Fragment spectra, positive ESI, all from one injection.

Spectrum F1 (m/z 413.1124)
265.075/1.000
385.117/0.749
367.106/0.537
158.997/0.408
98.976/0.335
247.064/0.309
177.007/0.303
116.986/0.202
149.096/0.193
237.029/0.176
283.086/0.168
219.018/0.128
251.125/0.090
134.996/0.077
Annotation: Neutral losses: CO to 385.117, CH2O2 to 367.106. Tentative formulas, best first: C16H21N4O7S+ (score 0.42, explains 86%). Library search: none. Observed at 4.2 min.

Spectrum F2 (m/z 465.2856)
303.232/1.000 (C20H31O2+)
285.221/0.805 (C20H29O+)
123.117/0.208 (C9H15+)
163.112/0.173 (C11H15O+)
85.029/0.173 (C4H5O2+)
465.285/0.146 (precursor)
229.158/0.107 (C16H21O+)
145.050/0.098 (C6H9O4+)
127.039/0.074 (C6H7O3+)
109.101/0.068 (C8H13+)
267.211/0.067 (C20H27+)
257.228/0.061 (C19H29+)
215.144/0.052 (C15H19O+)
153.091/0.048 (C9H13O2+)
Annotation: Best ion formula, uncertain: C26H41O7+. Likely class: Prenol lipids. (p = 0.69). Observed at 4.9 min.
Chance of each structure for C26H40O7 [M+H]+: C=CC1(C)CCC2=C(C1)C(=O)CC1C2(C)CCC(OC2OC(CO)C(O)C(O)C2O)C1(C)C (in silico) 0.14; not listed 0.86

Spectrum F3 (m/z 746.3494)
147.044/1.000 (C9H7O2+)
292.202/0.701 (C16H26N3O2+)
746.349/0.664 (precursor)
204.102/0.392 (C12H14NO2+)
176.107/0.286 (C11H14NO+)
221.129/0.166 (C12H17N2O2+)
275.176/0.156 (C16H23N2O2+)
155.119/0.151 (C8H15N2O+)
72.082/0.150 (C4H10N+)
729.327/0.133 (C37H49N2O13+ (loss of NH3))
172.145/0.118 (C8H18N3O+)
309.097/0.116 (C15H17O7+)
291.086/0.109 (C15H15O6+)
171.150/0.079 (C9H19N2O+)
Annotation: Likely formula C37H51N3O13 ([M+H]+, ion C37H52N3O13+). (p = 0.84). Observed at 3.8 min.

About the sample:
Organism or sample type: Tetradenia riparia
Mass spectrometer: Orbitrap Fusion
Setting: botanical garden, adult live plants
Material: leaf
Project: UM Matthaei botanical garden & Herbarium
Keywords: Plant peptides
MassIVE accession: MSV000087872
